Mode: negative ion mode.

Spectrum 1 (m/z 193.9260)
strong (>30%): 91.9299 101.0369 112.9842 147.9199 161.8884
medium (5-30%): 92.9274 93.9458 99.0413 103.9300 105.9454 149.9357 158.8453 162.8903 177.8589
Likely inorganic or metal-containing ion. Confidence 0.80. The spectrum may be mixed. tR 2221 s. Energy setting: 21.5.

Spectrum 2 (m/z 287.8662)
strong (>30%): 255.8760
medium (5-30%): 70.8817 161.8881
Likely inorganic or metal-containing ion. This scan alone may not settle the call. Confidence 0.78. tR 2222 s. Energy setting: 21.5.

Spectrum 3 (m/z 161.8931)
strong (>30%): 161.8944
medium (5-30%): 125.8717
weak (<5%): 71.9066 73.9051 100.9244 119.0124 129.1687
Likely inorganic or metal-containing ion. Confidence 0.65. The spectrum may be mixed. tR 2223 s. Energy setting: 21.5.

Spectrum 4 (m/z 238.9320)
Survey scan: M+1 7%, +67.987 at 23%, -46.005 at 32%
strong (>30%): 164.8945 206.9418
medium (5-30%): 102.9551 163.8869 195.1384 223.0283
Likely inorganic or metal-containing ion. Confidence 0.80. tR 2220 s. Energy setting: 21.5.

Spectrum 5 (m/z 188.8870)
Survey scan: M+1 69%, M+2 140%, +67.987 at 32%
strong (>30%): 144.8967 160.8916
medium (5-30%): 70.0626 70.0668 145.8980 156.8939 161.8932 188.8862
Likely inorganic or metal-containing ion. Confidence 0.80. tR 2221 s. Energy setting: 21.5.

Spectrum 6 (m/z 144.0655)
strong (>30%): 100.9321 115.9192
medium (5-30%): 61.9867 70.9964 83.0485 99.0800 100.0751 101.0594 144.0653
Likely inorganic or metal-containing ion. Confidence 0.80. tR 2223 s. Energy setting: 21.5.

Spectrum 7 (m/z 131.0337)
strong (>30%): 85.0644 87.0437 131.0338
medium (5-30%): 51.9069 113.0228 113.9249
Precursor loses CO2 to 87.0437. The spectrum may be mixed. tR 2221 s. Energy setting: 21.5.

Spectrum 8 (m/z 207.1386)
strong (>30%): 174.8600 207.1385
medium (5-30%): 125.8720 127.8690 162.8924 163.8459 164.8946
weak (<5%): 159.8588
Likely inorganic or metal-containing ion. Confidence 0.80. The spectrum may be mixed. tR 2220 s. Energy setting: 21.5.

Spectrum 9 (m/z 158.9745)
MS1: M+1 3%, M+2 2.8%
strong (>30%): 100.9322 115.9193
Likely inorganic or metal-containing ion. Confidence 0.80. tR 2223 s. Energy setting: 21.5.

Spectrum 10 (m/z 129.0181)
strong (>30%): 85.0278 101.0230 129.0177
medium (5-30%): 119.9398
Likely inorganic or metal-containing ion. This scan alone may not settle the call. Confidence 0.78. The spectrum may be mixed. tR 2220 s. Energy setting: 21.5.

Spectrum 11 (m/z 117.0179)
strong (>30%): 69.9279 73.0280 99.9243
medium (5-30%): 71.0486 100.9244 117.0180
Likely inorganic or metal-containing ion. Confidence 0.80. The spectrum may be mixed. tR 2222 s. Energy setting: 21.5.

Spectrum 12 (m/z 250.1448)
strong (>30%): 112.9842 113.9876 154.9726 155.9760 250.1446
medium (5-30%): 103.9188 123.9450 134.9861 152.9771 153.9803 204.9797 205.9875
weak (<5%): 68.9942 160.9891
Likely inorganic or metal-containing ion. Confidence 0.80. The spectrum may be mixed. tR 2221 s. Energy setting: 21.5.

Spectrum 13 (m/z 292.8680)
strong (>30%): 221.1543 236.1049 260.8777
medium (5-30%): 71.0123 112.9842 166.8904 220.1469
Likely inorganic or metal-containing ion. This scan alone may not settle the call. Confidence 0.78. The spectrum may be mixed. tR 2222 s. Energy setting: 21.5.

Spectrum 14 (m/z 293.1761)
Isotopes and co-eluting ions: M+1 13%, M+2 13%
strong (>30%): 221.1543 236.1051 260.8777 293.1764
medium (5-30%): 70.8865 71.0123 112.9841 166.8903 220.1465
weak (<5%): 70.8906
Ion formula probably C17H25O4-. The call may need more than this one scan. Confidence 0.84. tR 2222 s. Energy setting: 21.5.
Assigned peaks: 293.1764 precursor | 236.1051 C13H16O4-• | 221.1543 C14H21O2- (C3H4O2 lost)

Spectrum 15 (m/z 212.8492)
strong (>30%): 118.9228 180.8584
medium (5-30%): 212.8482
Likely inorganic or metal-containing ion. Confidence 0.80. The spectrum may be mixed. tR 2220 s. Energy setting: 21.5.

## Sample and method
Sample origin: Solanum lycopersicum
Acquired on: Thermo Q Exactive Plus Orbitrap
Preparation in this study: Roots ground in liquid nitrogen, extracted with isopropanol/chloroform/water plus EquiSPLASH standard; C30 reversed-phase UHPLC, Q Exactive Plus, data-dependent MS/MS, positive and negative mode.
Material: roots
Treatment: hypoxia (48 h waterlogging)
Extract: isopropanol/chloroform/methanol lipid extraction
Method: C30 reversed phase, negative mode
Strain: Moneymaker
Title: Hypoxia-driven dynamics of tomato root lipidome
